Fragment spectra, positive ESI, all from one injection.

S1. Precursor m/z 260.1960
69.071, 60 <C5H9+>; 70.066, 176 <C4H8N+>; 72.081, 185 <C4H10N+>; 84.045, 158 <C4H6NO+>; 84.081, 999 <C5H10N+>; 86.097, 889 <C5H12N+>; 126.091, 99 <C7H12NO+>; 129.102, 385 <C6H13N2O+>; 130.050, 289 <C5H8NO3+>; 130.086, 344 <C6H12NO2+>; 143.118, 72 <C7H15N2O+>; 147.076, 421 <C5H11N2O3+>; 147.113, 434 <C6H15N2O2+>; 171.113, 54 <C8H15N2O2+ loss of C4H11NO>; 189.123, 47 <C8H17N2O3+ loss of C4H9N>; 201.934, 45; 242.186, 57 <C12H24N3O2+ loss of H2O>; 260.197, 496 <C12H26N3O3+ (precursor)>
Result: [M+H]+ of C12H25N3O3; probably H-Lys-Leu-OH, CC(C)CC(NC(=O)C(N)CCCCN)C(=O)O or a near isomer. Class: Carboxylic acids and derivatives. Estimated probability 0.73. Retention 19 s.
Candidates for C12H25N3O3 [M+H]+, with the chance of each: Lysyl-Isoleucine, CCC(C)C(NC(=O)C(N)CCCCN)C(=O)O: 9%; isoleucyl-lysine, CCC(C)C(N)C(=O)NC(CCCCN)C(=O)O: 5%; H-Lys-Leu-OH, CC(C)CC(NC(=O)C(N)CCCCN)C(=O)O: 5%; 6-amino-2-(2-aminohexanoylamino)hexanoic acid, CCCCC(N)C(=O)NC(CCCCN)C(=O)O: 3%; other: 78%

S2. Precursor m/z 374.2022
70.066, 105 <C4H8N+>; 72.081, 94 <C4H10N+>; 84.045, 96 <C4H6NO+>; 84.081, 999 <C5H10N+>; 86.097, 579 <C5H12N+>; 87.056, 66 <C3H7N2O+>; 126.091, 479 <C7H12NO+>; 129.102, 332 <C6H13N2O+>; 130.086, 102 <C6H12NO2+>; 132.102, 173 <C6H14NO2+>; 143.118, 170 <C7H15N2O+>; 147.076, 83 <C5H11N2O3+>; 147.113, 77 <C6H15N2O2+>; 189.123, 404 <C8H17N2O3+>; 200.139, 71 <C9H18N3O2+>; 204.134, 117 <C8H18N3O3+>; 260.160, 157 <C11H22N3O4+>; 374.204, 77 <C15H28N5O6+ (precursor)>
Result: Ion formula probably C15H28N5O6+. Estimated probability 0.65. Retention 26 s.

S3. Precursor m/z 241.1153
55.055, 39 <C4H7+>; 58.066, 354 <C3H8N+>; 69.070, 46 <C5H9+>; 70.066, 224 <C4H8N+>; 72.081, 55 <C4H10N+>; 84.045, 101 <C4H6NO+>; 84.081, 307 <C5H10N+>; 86.097, 67 <C5H12N+>; 93.070, 43 <C7H9+>; 110.072, 99; 120.081, 158 <C8H10N+>; 128.032, 232 <C3H7NNaO3+>; 128.107, 66 <C7H14NO+>; 129.102, 40 <C6H13N2O+>; 130.086, 40 <C6H12NO2+>; 142.948, 247; 196.097, 128; 241.117, 999 <C9H18N2NaO4+ (precursor)>
Result: C9H18N2NaO4+; most likely C9H18N2O4 as [M+Na]+. No structure assigned. Class: Carboxylic acids and derivatives. Estimated probability 0.87. Retention 31 s.

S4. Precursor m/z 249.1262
55.055, 102 <C4H7+>; 56.050, 84 <C3H6N+>; 70.066, 117 <C4H8N+>; 72.081, 999 <C4H10N+>; 74.061, 51 <C3H8NO+>; 84.045, 83 <C4H6NO+>; 84.081, 115 <C5H10N+>; 85.029, 100 <C4H5O2+>; 86.032, 54; 86.097, 97 <C5H12N+>; 100.022, 45 <C4H6NS+>; 104.053, 109 <C4H10NS+>; 110.071, 100; 118.086, 787 <C5H12NO2+>; 120.081, 49 <C8H10N+>; 150.058, 194 <C5H12NO2S+ loss of C5H9NO>; 203.048, 77; 249.127, 110 <C10H21N2O3S+ (precursor)>
Result: [M+H]+ of C10H20N2O3S; probably CSCCC(NC(=O)C(N)C(C)C)C(=O)O or a near isomer. Class: Carboxylic acids and derivatives. Estimated probability 0.76. Retention 33 s.
Candidates for C10H20N2O3S [M+H]+, with the chance of each: CSCCC(NC(=O)C(N)C(C)C)C(=O)O: 76%; other: 24%

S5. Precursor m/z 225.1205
69.034, 136 <C4H5O+>; 70.066, 117 <C4H8N+>; 81.034, 103 <C5H5O+>; 81.070, 71 <C6H9+>; 84.045, 100 <C4H6NO+>; 84.081, 184 <C5H10N+>; 86.097, 153 <C5H12N+>; 95.086, 75 <C7H11+>; 109.029, 117 <C6H5O2+>; 112.037, 146 <C3H7NNaO2+>; 120.081, 151 <C8H10N+>; 127.039, 288 <C6H7O3+ loss of C3H11N2Na>; 127.050, 122 <C5H7N2O2+ loss of C4H11NaO>; 129.102, 71 <C6H13N2O+ loss of C3H5NaO2>; 185.901, 111; 201.933, 69; 203.911, 137; 225.121, 999 <C9H18N2NaO3+ (precursor)>
Result: Ion formula probably C9H18N2NaO3+. Another ion of the same compound would help confirm this. Estimated probability 0.81. Retention 36 s.

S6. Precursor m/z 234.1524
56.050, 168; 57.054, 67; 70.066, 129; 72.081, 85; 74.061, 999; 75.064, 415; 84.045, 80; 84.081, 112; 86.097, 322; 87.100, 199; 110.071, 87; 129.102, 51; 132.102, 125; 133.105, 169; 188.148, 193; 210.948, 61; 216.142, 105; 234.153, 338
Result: [M+H]+ of C10H20N2O4; a weak lead is Ile-Thr, CCC(C)C(N)C(=O)NC(C(=O)O)C(C)O or something close to it. Class: Carboxylic acids and derivatives. What was isolated is the M+1 isotope of that ion. Estimated probability 0.50. Retention 46 s.

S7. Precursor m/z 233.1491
56.050, 160 <C3H6N+>; 58.066, 30; 70.066, 33; 72.081, 75 <C4H10N+>; 74.061, 999 <C3H8NO+>; 84.045, 52 <C4H6NO+>; 85.029, 41 <C4H5O2+>; 86.097, 418 <C5H12N+>; 132.102, 204 <C6H14NO2+>; 166.946, 37; 187.144, 136 <C9H19N2O2+ loss of CH2O2>; 194.941, 47; 212.951, 31; 215.139, 70 <C10H19N2O3+ loss of H2O>; 233.149, 218 <C10H21N2O4+ (precursor)>
Result: C10H21N2O4+; most likely C10H20N2O4 as [M+H]+. No structure assigned. Class: Carboxylic acids and derivatives. Estimated probability 0.98. Retention 57 s.
Candidates for C10H20N2O4 [M+H]+, with the chance of each: Threonylleucine, CC(C)CC(NC(=O)C(N)C(C)O)C(=O)O: 30%; Thr-Ile, CCC(C)C(NC(=O)C(N)C(C)O)C(=O)O: 10%; other: 60%

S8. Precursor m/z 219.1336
60.045, 999 <C2H6NO+>; 70.066, 126 <C4H8N+>; 72.081, 361 <C4H10N+>; 86.097, 735 <C5H12N+>; 110.071, 160; 120.081, 88 <C8H10N+ loss of CH9NO4>; 132.102, 644 <C6H14NO2+ loss of C3H5NO2>; 136.931, 64; 154.942, 216; 156.077, 126; 157.133, 58 <C8H17N2O+ loss of CH2O3>; 159.113, 115 <C7H15N2O2+ loss of C2H4O2>; 172.953, 545; 173.128, 279 <C8H17N2O2+ loss of CH2O2>; 190.964, 157; 195.968, 66; 201.123, 81 <C9H17N2O3+ loss of H2O>; 219.134, 236 <C9H19N2O4+ (precursor)>
Result: C9H19N2O4+; most likely C9H18N2O4 as [M+H]+. No structure assigned. Estimated probability 0.97. Retention 58 s.
Candidates for C9H18N2O4 [M+H]+, with the chance of each: Serylleucine, CC(C)CC(NC(=O)C(N)CO)C(=O)O: 30%; Ser-Ile, CCC(C)C(NC(=O)C(N)CO)C(=O)O: 13%; other: 57%

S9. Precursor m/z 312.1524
56.050, 62 <C3H6N+>; 60.045, 53 <C2H6NO+>; 70.066, 665 <C4H8N+>; 72.081, 218 <C4H10N+>; 84.045, 172 <C4H6NO+>; 84.081, 249 <C5H10N+>; 86.097, 174 <C5H12N+>; 102.056, 39 <C4H8NO2+>; 110.072, 212 <C5H8N3+>; 120.081, 164 <C8H10N+>; 129.102, 130 <C6H13N2O+>; 136.076, 76 <C8H10NO+>; 147.113, 49 <C6H15N2O2+>; 180.088, 157 <C6H14NO5+>; 199.069, 129 <C6H12N2NaO4+>; 215.140, 82 <C10H19N2O3+ loss of C2H4NNaO2>; 282.143, 41 <C11H21N3NaO4+ loss of CH2O>; 312.153, 999 <C12H23N3NaO5+ (precursor)>
Result: C12H23N3NaO5+; most likely C12H23N3O5 as [M+Na]+. No structure assigned. Class: Polypeptides. Another ion of the same compound would help confirm this. Estimated probability 0.90. Retention 59 s.

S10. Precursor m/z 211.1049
67.055, 137 <C5H7+>; 69.071, 213 <C5H9+>; 70.066, 579 <C4H8N+>; 72.081, 227 <C4H10N+>; 81.070, 127 <C6H9+>; 84.081, 263 <C5H10N+>; 86.097, 254 <C5H12N+>; 93.070, 127 <C7H9+>; 95.086, 216 <C7H11+>; 105.034, 785 <C7H5O+>; 105.070, 119 <C8H9+>; 120.081, 191 <C8H10N+ loss of H6NNaO3>; 137.060, 126 <C8H9O2+ loss of H7N2NaO>; 149.060, 808; 169.097, 147 <C8H13N2O2+ loss of H3NaO>; 187.917, 999; 205.927, 752; 211.109, 434
Result: C8H16N2NaO3+; most likely C8H16N2O3 as [M+Na]+. No structure assigned. Another ion of the same compound would help confirm this. Estimated probability 0.75. Retention 64 s.

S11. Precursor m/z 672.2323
70.066, 102 <C4H8N+>; 84.045, 54 <C4H6NO+>; 84.081, 133 <C5H10N+>; 152.032, 55 <C5H7NNaO3+>; 194.043, 117 <C7H9NNaO4+>; 253.079, 64 <C6H13N4O7+>; 295.089, 156; 299.085, 82; 310.138, 60; 323.087, 109; 341.095, 82; 384.003, 58; 400.132, 78; 424.132, 195; 452.126, 97; 470.138, 170; 501.177, 66; 672.233, 999 <C25H39N5NaO15+ (precursor)>
Result: C25H39N5NaO15+; most likely C25H39N5O15 as [M+Na]+. No structure assigned. Another ion of the same compound would help confirm this. Estimated probability 0.90. Retention 66 s.

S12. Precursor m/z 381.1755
56.050, 128 <C3H6N+>; 60.045, 234 <C2H6NO+>; 70.066, 809 <C4H8N+>; 72.045, 119 <C3H6NO+>; 72.081, 315 <C4H10N+>; 74.061, 148 <C3H8NO+>; 84.045, 432 <C4H6NO+>; 84.081, 543 <C5H10N+>; 86.097, 354 <C5H12N+>; 88.022, 120; 102.055, 175 <C4H8NO2+>; 105.066, 118 <C3H9N2O2+>; 110.071, 225 <C5H8N3+>; 120.081, 999 <C8H10N+>; 129.102, 341 <C6H13N2O+>; 234.123, 144; 261.126, 223; 283.108, 347 <C16H15N2O3+ loss of CH10N2O3>
Result: C17H25N4O6+; most likely C17H24N4O6 as [M+H]+. No structure assigned. Estimated probability 0.90. Retention 69 s.
Candidates for C17H24N4O6 [M+H]+, with the chance of each: Gln-Phe-Ser, NC(=O)CCC(N)C(=O)NC(Cc1ccccc1)C(=O)NC(CO)C(=O)O: 9%; CC(NC(=O)CN)C(=O)NC(Cc1ccccc1)C(=O)NC(CO)C(=O)O (in silico): 4%; other: 87%

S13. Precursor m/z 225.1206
67.055, 72 <C5H7+>; 69.034, 78 <C4H5O+>; 70.066, 498 <C4H8N+>; 81.071, 67 <C6H9+>; 84.045, 51 <C4H6NO+>; 84.081, 369 <C5H10N+>; 86.097, 90 <C5H12N+>; 95.086, 79 <C7H11+>; 103.055, 112 <C8H7+>; 109.101, 49 <C8H13+>; 120.081, 999 <C8H10N+>; 121.084, 90; 127.050, 127 <C5H7N2O2+ loss of C4H11NaO>; 127.087, 141 <C6H11N2O+ loss of C3H7NaO2>; 129.102, 120 <C6H13N2O+ loss of C3H5NaO2>; 130.087, 81 <C6H12NO2+ loss of C3H6NNaO>; 147.114, 64 <C6H15N2O2+ loss of C3H3NaO>; 225.123, 575 <C9H18N2NaO3+ (precursor)>
Result: C9H18N2NaO3+; most likely C9H18N2O3 as [M+Na]+. No structure assigned. Estimated probability 0.81. Retention 75 s.

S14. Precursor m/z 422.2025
60.045, 52 <C2H6NO+>; 70.066, 254 <C4H8N+>; 72.081, 96 <C4H10N+>; 84.045, 115 <C4H6NO+>; 84.081, 163 <C5H10N+>; 86.097, 100 <C5H12N+>; 101.072, 51 <C4H9N2O+>; 102.055, 43 <C4H8NO2+>; 110.071, 163 <C5H8N3+>; 120.081, 999 <C8H10N+>; 129.102, 94 <C6H13N2O+>; 147.076, 32; 219.113, 36; 276.134, 134; 294.145, 37; 319.176, 47; 347.172, 83 <C17H23N4O4+ loss of H6NNaO2>
Result: Ion formula probably C17H29N5NaO6+. Another ion of the same compound would help confirm this. Estimated probability 0.53. Retention 84 s.

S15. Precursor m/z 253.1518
60.045, 60 <C2H6NO+>; 69.070, 84 <C5H9+>; 70.066, 289 <C4H8N+>; 72.081, 72 <C4H10N+>; 81.070, 57 <C6H9+>; 83.086, 52 <C6H11+>; 84.081, 283 <C5H10N+>; 86.097, 149 <C5H12N+>; 95.086, 67 <C7H11+>; 110.071, 90; 120.081, 381 <C8H10N+>; 129.102, 121 <C6H13N2O+>; 136.076, 81 <C8H10NO+>; 140.068, 79 <C5H11NNaO2+>; 154.084, 69 <C6H13NNaO2+ loss of C5H9NO>; 166.086, 58 <C9H12NO2+ loss of C2H10NNaO>; 184.930, 57; 253.152, 999 <C11H22N2NaO3+ (precursor)>
Result: Ion formula probably C11H22N2NaO3+. Class: Carboxylic acids and derivatives. Estimated probability 0.69. Retention 100 s.

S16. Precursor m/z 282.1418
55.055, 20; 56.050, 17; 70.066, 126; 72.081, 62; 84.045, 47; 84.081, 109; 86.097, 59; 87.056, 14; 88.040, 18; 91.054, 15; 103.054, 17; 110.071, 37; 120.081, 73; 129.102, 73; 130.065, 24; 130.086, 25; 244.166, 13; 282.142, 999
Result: Small ions: 110.071 C5H8N3+, 88.040 C3H6NO2+, 87.056 C3H7N2O+, 86.097 C5H12N+, 84.081 C5H10N+, 84.045 C4H6NO+, 72.081 C4H10N+, 70.066 C4H8N+, 56.050 C3H6N+, 55.055 C4H7+. Possible markers: 110.071 (histidine immonium), 86.097 (leucine or isoleucine immonium), 84.081 (lysine or pipecolate immonium). Retention 101 s.

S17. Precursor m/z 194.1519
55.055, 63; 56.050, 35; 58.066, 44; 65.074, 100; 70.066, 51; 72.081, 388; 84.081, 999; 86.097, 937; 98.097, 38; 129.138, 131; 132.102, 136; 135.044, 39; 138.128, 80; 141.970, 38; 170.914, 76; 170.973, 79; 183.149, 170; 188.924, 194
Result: Small ions: 138.128 C9H16N+, 129.138 C7H17N2+, 86.097 C5H12N+, 84.081 C5H10N+, 72.081 C4H10N+, 70.066 C4H8N+, 55.055 C4H7+. Possible markers: 86.097 (leucine or isoleucine immonium), 84.081 (lysine or pipecolate immonium). Retention 116 s.

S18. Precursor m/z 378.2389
55.055, 50 <C4H7+>; 70.066, 104 <C4H8N+>; 72.081, 711 <C4H10N+>; 86.097, 673 <C5H12N+>; 120.081, 999 <C8H10N+>; 166.086, 40; 185.165, 261 <C10H21N2O+>; 213.160, 214 <C11H21N2O2+>; 219.149, 293 <C13H19N2O+>; 233.165, 97 <C14H21N2O+>; 247.144, 173 <C14H19N2O2+>; 261.159, 51 <C15H21N2O2+>; 279.170, 67 <C15H23N2O3+ loss of C5H9NO>
Result: [M+H]+ of C20H31N3O4; a weak lead is Val-Ile-Phe, CCC(C)C(NC(=O)C(N)C(C)C)C(=O)NC(Cc1ccccc1)C(=O)O or something close to it. Class: Polypeptides. Estimated probability 0.52. Retention 141 s.
Candidates for C20H31N3O4 [M+H]+, with the chance of each: Val-Leu-Phe, CC(C)CC(NC(=O)C(N)C(C)C)C(=O)NC(Cc1ccccc1)C(=O)O: 19%; Val-Ile-Phe, CCC(C)C(NC(=O)C(N)C(C)C)C(=O)NC(Cc1ccccc1)C(=O)O: 8%; other: 73%

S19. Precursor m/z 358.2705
72.081, 35; 86.097, 999 <C5H12N+>; 199.180, 325 <C11H23N2O+>; 227.175, 246 <C12H23N2O2+>; 245.186, 60 <C12H25N2O3+>
Result: C18H36N3O4+; most likely C18H35N3O4 as [M+H]+. No structure assigned. Estimated probability 0.99. Retention 143 s.
Candidates for C18H35N3O4 [M+H]+, with the chance of each: Leu-leu-leu, CC(C)CC(N)C(=O)NC(CC(C)C)C(=O)NC(CC(C)C)C(=O)O: 15%; Ile-Ile-Ile, CCC(C)C(N)C(=O)NC(C(=O)NC(C(=O)O)C(C)CC)C(C)CC: 4%; other: 81%

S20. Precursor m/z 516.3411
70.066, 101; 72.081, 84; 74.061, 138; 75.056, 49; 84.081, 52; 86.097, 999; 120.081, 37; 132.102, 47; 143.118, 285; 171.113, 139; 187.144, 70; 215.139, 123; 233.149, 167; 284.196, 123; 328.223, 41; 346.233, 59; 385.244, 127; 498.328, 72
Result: Ranked ion formulas (unconfirmed): C29H46N3O5+, score 0.58. Top candidate: [M+H]+ of C29H45N3O5. If C29H46N3O5+: assigned ions: 346.233 C16H32N3O5+, 328.223 C16H30N3O4+, 284.196 C14H26N3O3+, 233.149 C10H21N2O4+, 215.139 C10H19N2O3+, 187.144 C9H19N2O2+, 171.113 C8H15N2O2+, 143.118 C7H15N2O+, 132.102 C6H14NO2+, 86.097 C5H12N+, 84.081 C5H10N+, 75.056 C2H7N2O+, 74.061 C3H8NO+, 72.081 C4H10N+, 70.066 C4H8N+. Retention 144 s.

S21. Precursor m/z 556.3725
55.055, 64 <C4H7+>; 56.050, 128 <C3H6N+>; 70.066, 999 <C4H8N+>; 72.081, 325 <C4H10N+>; 74.061, 92 <C3H8NO+>; 84.045, 201 <C4H6NO+>; 84.081, 480 <C5H10N+>; 86.097, 802 <C5H12N+>; 91.055, 85 <C7H7+>; 101.071, 73 <C4H9N2O+>; 102.055, 63 <C4H8NO2+>; 110.072, 216 <C5H8N3+>; 120.081, 354 <C8H10N+>; 129.102, 217 <C6H13N2O+>; 136.076, 171 <C8H10NO+>; 187.144, 208 <C9H19N2O2+>; 215.139, 115 <C10H19N2O3+>; 229.155, 525 <C11H21N2O3+>
Result: C27H50N5O7+; most likely C27H49N5O7 as [M+H]+. No structure assigned. Estimated probability 0.87. Retention 144 s.

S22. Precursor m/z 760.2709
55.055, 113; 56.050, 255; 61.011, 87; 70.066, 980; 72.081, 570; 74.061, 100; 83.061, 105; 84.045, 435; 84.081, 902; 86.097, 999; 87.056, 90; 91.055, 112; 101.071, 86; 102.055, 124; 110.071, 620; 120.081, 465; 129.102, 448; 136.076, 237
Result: Small ions: 120.081 C8H10N+, 102.055 C4H8NO2+, 101.071 C4H9N2O+, 91.055 C7H7+, 87.056 C3H7N2O+, 86.097 C5H12N+, 84.081 C5H10N+, 84.045 C4H6NO+, 83.061 C4H7N2+, 74.061 C3H8NO+, 72.081 C4H10N+, 70.066 C4H8N+, 56.050 C3H6N+, 55.055 C4H7+. Possible markers: 120.081 (phenylalanine immonium), 86.097 (leucine or isoleucine immonium), 84.081 (lysine or pipecolate immonium). Retention 149 s.

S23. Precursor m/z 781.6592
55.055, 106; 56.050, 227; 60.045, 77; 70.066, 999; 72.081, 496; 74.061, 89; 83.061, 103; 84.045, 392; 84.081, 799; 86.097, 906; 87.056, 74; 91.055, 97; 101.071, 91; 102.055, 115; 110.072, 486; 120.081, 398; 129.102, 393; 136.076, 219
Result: Small ions: 120.081 C8H10N+, 102.055 C4H8NO2+, 101.071 C4H9N2O+, 91.055 C7H7+, 87.056 C3H7N2O+, 86.097 C5H12N+, 84.081 C5H10N+, 84.045 C4H6NO+, 83.061 C4H7N2+, 74.061 C3H8NO+, 72.081 C4H10N+, 70.066 C4H8N+, 60.045 C2H6NO+, 56.050 C3H6N+, 55.055 C4H7+. Possible markers: 120.081 (phenylalanine immonium), 86.097 (leucine or isoleucine immonium), 84.081 (lysine or pipecolate immonium). Retention 149 s.

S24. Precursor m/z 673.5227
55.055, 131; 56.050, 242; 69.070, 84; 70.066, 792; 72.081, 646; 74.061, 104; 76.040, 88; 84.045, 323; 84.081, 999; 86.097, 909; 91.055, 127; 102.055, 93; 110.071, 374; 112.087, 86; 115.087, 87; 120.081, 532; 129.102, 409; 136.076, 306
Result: Small ions: 120.081 C8H10N+, 115.087 C5H11N2O+, 102.055 C4H8NO2+, 91.055 C7H7+, 86.097 C5H12N+, 84.081 C5H10N+, 84.045 C4H6NO+, 76.040 C2H6NO2+, 74.061 C3H8NO+, 72.081 C4H10N+, 70.066 C4H8N+, 69.070 C5H9+, 56.050 C3H6N+, 55.055 C4H7+. Possible markers: 120.081 (phenylalanine immonium), 86.097 (leucine or isoleucine immonium), 84.081 (lysine or pipecolate immonium). Retention 150 s.

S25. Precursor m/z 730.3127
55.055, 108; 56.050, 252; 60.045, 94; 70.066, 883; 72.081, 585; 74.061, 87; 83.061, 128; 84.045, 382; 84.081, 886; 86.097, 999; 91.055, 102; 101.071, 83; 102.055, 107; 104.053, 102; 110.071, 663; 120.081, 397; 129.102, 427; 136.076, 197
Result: Small ions: 120.081 C8H10N+, 102.055 C4H8NO2+, 101.071 C4H9N2O+, 91.055 C7H7+, 86.097 C5H12N+, 84.081 C5H10N+, 84.045 C4H6NO+, 83.061 C4H7N2+, 74.061 C3H8NO+, 72.081 C4H10N+, 70.066 C4H8N+, 60.045 C2H6NO+, 56.050 C3H6N+, 55.055 C4H7+. Possible markers: 120.081 (phenylalanine immonium), 86.097 (leucine or isoleucine immonium), 84.081 (lysine or pipecolate immonium). Retention 151 s.

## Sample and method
Organism: Golden Syrian hamster
Instrument: Q Exactive Plus
Treatment: antibiotics
Material: gut
Method: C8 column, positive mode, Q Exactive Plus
Health: infected with Leishmania donovani
Project: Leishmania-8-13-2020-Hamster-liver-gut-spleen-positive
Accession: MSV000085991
